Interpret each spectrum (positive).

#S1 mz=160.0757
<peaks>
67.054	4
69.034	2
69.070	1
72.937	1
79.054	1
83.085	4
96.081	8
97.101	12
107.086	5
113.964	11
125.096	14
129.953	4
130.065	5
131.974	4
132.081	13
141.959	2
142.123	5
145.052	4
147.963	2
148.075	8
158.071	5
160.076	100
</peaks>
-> Likely formula C10H9NO ([M+H]+, ion C10H10NO+). Eluted at 226 s.

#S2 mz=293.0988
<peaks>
70.065	20 = C4H8N+
72.081	1
114.037	19 = C5H8NS+
116.071	100 = C5H10NO2+
119.053	2
130.032	1
136.079	1
158.027	2
178.036	17 = C6H12NOS2+
211.090	3
229.101	26 = C10H17N2O2S+
</peaks>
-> Likely formula C11H20N2O3S2 ([M+H]+, ion C11H21N2O3S2+). Likely class: Carboxylic acids and derivatives. Estimated probability 0.86. Eluted at 228 s.

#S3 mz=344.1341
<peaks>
70.065	2
72.081	1
85.028	6 = C4H5O2+
86.096	4
87.044	2
89.060	100 = C4H9O2+
97.028	1
107.070	1
116.071	1
127.039	2
129.102	1
130.087	9
133.086	70 = C6H13O3+
145.050	2
147.044	41 = C9H7O2+
165.055	37 = C9H9O3+
177.112	13 = C8H17O4+
187.144	1
221.139	1
239.149	1
283.175	1
327.201	5
</peaks>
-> [M+NH4]+ of C15H18O8; probably O=C(O)C=Cc1ccc(OC2OC(CO)C(O)C(O)C2O)cc1 or a near isomer. Estimated probability 0.75. Eluted at 228 s.
Candidates for C15H18O8 [M+NH4]+, with the chance of each: O=C(O)C=Cc1ccc(OC2OC(CO)C(O)C(O)C2O)cc1 (0.37); O=C(C=Cc1ccccc1O)OC1OC(CO)C(O)C(O)C1O (0.10); Coumaroyl Hexoside, O=C(C=Cc1ccc(O)cc1)OC1OC(CO)C(O)C(O)C1O (0.06); not listed (0.47)

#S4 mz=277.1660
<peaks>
69.070	3 = C5H9+
72.081	3 = C4H10N+
81.000	4
86.097	4 = C5H12N+
97.065	4 = C6H9O+
102.037	28
102.055	14 = C4H8NO2+
114.103	42 = C5H12N3+ from *CCCCN=C(N)N
115.086	23 = C5H11N2O+
115.920	3
147.044	69 = C9H7O2+ coumaroyl acylium
205.064	24
217.134	7 = C13H17N2O+
218.116	21 = C11H14N4O+•
230.881	3
260.139	43 = C14H18N3O2+
277.165	100 = precursor
</peaks>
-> [M+H]+ of C14H20N4O2, probably Coumaroyl agmatine, NC(N)=NCCCCNC(=O)C=Cc1ccc(O)cc1. Estimated probability 0.79. Eluted at 229 s.
Candidates for C14H20N4O2 [M+H]+, with the chance of each: Coumaroyl agmatine, NC(N)=NCCCCNC(=O)C=Cc1ccc(O)cc1 (0.79); not listed (0.21)

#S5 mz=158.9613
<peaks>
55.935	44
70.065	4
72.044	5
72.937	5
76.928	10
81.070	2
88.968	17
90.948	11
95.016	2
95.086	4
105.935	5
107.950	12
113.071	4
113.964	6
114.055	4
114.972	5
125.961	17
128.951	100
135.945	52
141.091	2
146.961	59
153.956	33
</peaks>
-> Reads as inorganic or metal-containing ion. Estimated probability 0.80. Eluted at 239 s.

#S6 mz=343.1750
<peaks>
69.034	2
70.066	2
81.070	2
85.028	18 = C4H5O2+
86.096	3
93.070	2
95.049	8 = C6H7O+
97.028	5 = C5H5O2+
105.070	2
116.071	2
119.086	2
121.065	2
121.102	6 = C9H13+
125.060	11 = C7H9O2+
127.039	8 = C6H7O3+
135.117	3
145.050	6 = C6H9O4+
145.101	13 = C11H13+
161.096	2
163.112	100 = C11H15O+
181.123	8 = C11H17O2+
326.835	1
</peaks>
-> Likely formula C17H26O7 ([M+H]+, ion C17H27O7+). Estimated probability 0.73. Eluted at 239 s.
Candidates for C17H26O7 [M+H]+, with the chance of each: Jasmolone glucoside, CCC=CCC1=C(C)C(OC2OC(CO)C(O)C(O)C2O)CC1=O (0.13); not listed (0.87)

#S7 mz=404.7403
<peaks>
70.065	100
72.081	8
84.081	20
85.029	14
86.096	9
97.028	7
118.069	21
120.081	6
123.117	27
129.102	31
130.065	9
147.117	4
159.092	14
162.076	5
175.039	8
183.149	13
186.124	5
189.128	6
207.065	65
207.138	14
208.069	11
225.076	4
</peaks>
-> Fragments with one fitting formula: 162.076 C6H12NO4+, 159.092 C10H11N2+, 130.065 C9H8N+, 129.102 C6H13N2O+, 123.117 C9H15+, 120.081 C8H10N+, 97.028 C5H5O2+, 86.096 C5H12N+, 85.029 C4H5O2+, 84.081 C5H10N+, 72.081 C4H10N+, 70.065 C4H8N+. Often a marker: 84.081 (lysine or pipecolate immonium), 70.065 (proline immonium); isomers are possible. Eluted at 246 s.

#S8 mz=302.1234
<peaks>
57.034	2
61.029	6 = C2H5O2+
69.034	6 = C4H5O+
71.049	2
73.028	4 = C3H5O2+
79.054	3
81.034	2
85.028	100 = C4H5O2+
87.044	3
91.039	14 = C3H7O3+
97.028	23 = C5H5O2+
99.044	5 = C5H7O2+
105.034	3
109.028	6 = C6H5O2+
123.044	46 = C7H7O2+
127.039	35 = C6H7O3+
145.050	55 = C6H9O4+
163.060	4
180.087	2
</peaks>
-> [M+NH4]+ of C13H16O7; probably Benzoyl-beta-D-glucoside, O=C(OC1OC(CO)C(O)C(O)C1O)c1ccccc1 or a near isomer. Likely class: Organooxygen compounds. Estimated probability 0.71. Eluted at 246 s.
Candidates for C13H16O7 [M+NH4]+, with the chance of each: Benzoyl-beta-D-glucoside, O=C(OC1OC(CO)C(O)C(O)C1O)c1ccccc1 (0.71); O=C(OC(CO)C1OC(O)C(O)C1O)c1ccccc1 (0.03); not listed (0.26)

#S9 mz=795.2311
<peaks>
185.042	74 = C6H10NaO5+
203.053	1
247.058	46 = C11H12NaO5+
409.110	100 = C17H22NaO10+
409.183	71 = C19H30NaO8+
</peaks>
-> Ion formula probably C34H44NaO20+. Estimated probability 0.56. Eluted at 249 s.

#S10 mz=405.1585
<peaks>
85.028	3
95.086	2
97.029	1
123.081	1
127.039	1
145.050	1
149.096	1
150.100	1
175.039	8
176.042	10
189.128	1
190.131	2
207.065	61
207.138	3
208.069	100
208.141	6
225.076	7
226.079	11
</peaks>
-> Ion formula C17H26NO10+; adduct and structure open. What was isolated is the M+1 isotope of that ion. Eluted at 251 s.

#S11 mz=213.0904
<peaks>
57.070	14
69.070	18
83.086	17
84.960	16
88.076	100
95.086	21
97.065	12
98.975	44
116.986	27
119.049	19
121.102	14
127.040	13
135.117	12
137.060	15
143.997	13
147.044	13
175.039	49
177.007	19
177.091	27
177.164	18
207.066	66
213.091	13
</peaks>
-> Fragments with one fitting formula: 135.117 C10H15+, 97.065 C6H9O+, 95.086 C7H11+, 88.076 C4H10NO+, 83.086 C6H11+, 69.070 C5H9+, 57.070 C4H9+. Eluted at 255 s.

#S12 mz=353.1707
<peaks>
83.061	9 = C4H7N2+
84.044	40 = C4H6NO+
98.060	28 = C5H8NO+
99.044	9 = C5H7O2+
101.071	14 = C4H9N2O+
105.070	9 = C8H9+
116.071	12 = C5H10NO2+
129.066	44 = C5H9N2O2+
130.050	39 = C5H8NO3+
133.101	17 = C10H13+
136.076	9 = C8H10NO+
147.076	26 = C5H11N2O3+
161.096	100 = C11H13O+
163.112	8 = C11H15O+
164.070	8 = C9H10NO2+
175.039	18 = C10H7O3+
178.123	9 = C11H16NO+
181.097	44 = C9H13N2O2+
182.081	13 = C9H12NO3+
189.091	30 = C12H13O2+
206.117	22 = C12H16NO2+
207.065	83 = C11H11O4+
</peaks>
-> Likely formula C17H24N2O6 ([M+H]+, ion C17H25N2O6+). Estimated probability 0.74. Eluted at 267 s.

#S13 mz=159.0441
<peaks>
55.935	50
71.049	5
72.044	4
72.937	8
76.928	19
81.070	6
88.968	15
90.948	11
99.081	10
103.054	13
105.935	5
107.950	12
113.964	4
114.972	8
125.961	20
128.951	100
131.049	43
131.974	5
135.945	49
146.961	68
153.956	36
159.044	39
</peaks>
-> Ion formula probably C10H7O2+. This spectrum alone may not be enough to confirm it. Much of the strong signal is not assigned to this ion. Eluted at 271 s.

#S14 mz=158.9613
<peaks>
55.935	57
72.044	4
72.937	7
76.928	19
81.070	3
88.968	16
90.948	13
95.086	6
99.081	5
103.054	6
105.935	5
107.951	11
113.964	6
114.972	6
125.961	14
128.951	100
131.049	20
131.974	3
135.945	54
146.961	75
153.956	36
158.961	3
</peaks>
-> Reads as inorganic or metal-containing ion. Estimated probability 0.80. Eluted at 272 s.

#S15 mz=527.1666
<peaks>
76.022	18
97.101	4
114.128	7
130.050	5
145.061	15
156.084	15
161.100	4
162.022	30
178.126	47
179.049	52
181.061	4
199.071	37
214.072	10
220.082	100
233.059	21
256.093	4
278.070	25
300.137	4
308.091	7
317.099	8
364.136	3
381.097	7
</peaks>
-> Fragments with one fitting formula: 145.061 C5H9N2O3+, 130.050 C5H8NO3+, 114.128 C7H16N+. Eluted at 275 s.

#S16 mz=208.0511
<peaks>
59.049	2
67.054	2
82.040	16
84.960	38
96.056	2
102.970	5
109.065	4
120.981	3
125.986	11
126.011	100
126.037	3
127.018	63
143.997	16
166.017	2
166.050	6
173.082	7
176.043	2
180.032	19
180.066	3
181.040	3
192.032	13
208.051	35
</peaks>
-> Fragments with one fitting formula: 173.082 C9H9N4+, 82.040 C3H4N3+. Eluted at 277 s.

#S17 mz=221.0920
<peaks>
57.070	1
87.044	2
118.066	1
128.050	4
143.118	6
144.045	4
145.052	11 = C9H7NO+•
146.060	100 = C9H8NO+
147.055	32 = C8H7N2O+
160.076	7 = C10H10NO+
161.097	3
176.071	27 = C10H10NO2+
</peaks>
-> [M+H]+ of C11H12N2O3; best candidate, uncertain: 2-(1-methoxy-2-oxo-3H-indol-3-yl)acetamide, CON1C(=O)C(CC(N)=O)c2ccccc21. Estimated probability 0.56. Eluted at 281 s.
Candidates for C11H12N2O3 [M+H]+, with the chance of each: 2-(1-methoxy-2-oxo-3H-indol-3-yl)acetamide, CON1C(=O)C(CC(N)=O)c2ccccc21 (0.56); not listed (0.44)

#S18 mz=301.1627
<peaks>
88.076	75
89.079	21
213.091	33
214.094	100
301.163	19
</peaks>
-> Ion formula C18H22NO3+; adduct and structure open. What was isolated is the M+1 isotope of that ion. Eluted at 282 s.

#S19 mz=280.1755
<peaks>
57.034	2
61.029	6 = C2H5O2+
69.034	5 = C4H5O+
71.049	5 = C4H7O+
73.028	4
81.034	1
83.086	6 = C6H11+
85.028	100 = C4H5O2+
87.044	3
90.091	2
91.039	12 = C3H7O3+
97.028	23 = C5H5O2+
99.044	5 = C5H7O2+
109.029	7 = C6H5O2+
111.081	1
127.039	34 = C6H7O3+
145.050	51 = C6H9O4+
149.023	2
150.027	2
163.060	5 = C6H11O5+
191.034	10
</peaks>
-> Tentatively CCC=CCCOC1OC(CO)C(O)C(O)C1O or a related isomer (C12H22O6, [M+NH4]+). Estimated probability 0.59. Eluted at 284 s.

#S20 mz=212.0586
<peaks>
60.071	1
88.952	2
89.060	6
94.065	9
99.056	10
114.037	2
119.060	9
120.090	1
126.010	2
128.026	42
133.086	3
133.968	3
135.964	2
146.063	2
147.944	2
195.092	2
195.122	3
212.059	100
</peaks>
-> Fragments with one fitting formula: 133.086 C6H13O3+, 119.060 C7H7N2+, 99.056 C4H7N2O+, 94.065 C6H8N+, 89.060 C4H9O2+. Tentative formulas, best first: C9H11ClN3O+ 0.38. Eluted at 286 s.

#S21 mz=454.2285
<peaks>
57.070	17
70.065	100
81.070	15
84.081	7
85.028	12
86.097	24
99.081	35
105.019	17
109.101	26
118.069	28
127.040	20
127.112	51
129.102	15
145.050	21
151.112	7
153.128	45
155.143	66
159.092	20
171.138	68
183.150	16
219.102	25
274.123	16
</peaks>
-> Fragments with one fitting formula: 171.138 C10H19O2+, 155.143 C10H19O+, 153.128 C10H17O+, 151.112 C10H15O+, 145.050 C6H9O4+, 129.102 C6H13N2O+, 127.112 C8H15O+, 109.101 C8H13+, 105.019 C3H5O4+, 99.081 C6H11O+, 86.097 C5H12N+, 85.028 C4H5O2+, 84.081 C5H10N+, 81.070 C6H9+, 70.065 C4H8N+, 57.070 C4H9+. Often a marker: 86.097 (leucine or isoleucine immonium), 70.065 (proline immonium); isomers are possible. Eluted at 288 s.

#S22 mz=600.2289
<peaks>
70.065	2
86.096	3
119.049	1
120.081	1
131.049	53 = C9H7O+
137.060	3
147.044	4
151.076	2
161.060	3
162.068	2
163.075	55 = C10H11O2+
177.055	4
179.071	7 = C10H11O3+
191.034	3
191.070	1
207.066	6 = C11H11O4+
223.060	100 = C11H11O5+
353.102	5
355.117	3
</peaks>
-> Likely formula C27H34O14 ([M+NH4]+, ion C27H38NO14+). Estimated probability 0.78. Eluted at 291 s.

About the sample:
Organism: Arabidopsis thaliana
Instrument: Q Exactive
Run details: genotype: tt4-2 mutant
Project: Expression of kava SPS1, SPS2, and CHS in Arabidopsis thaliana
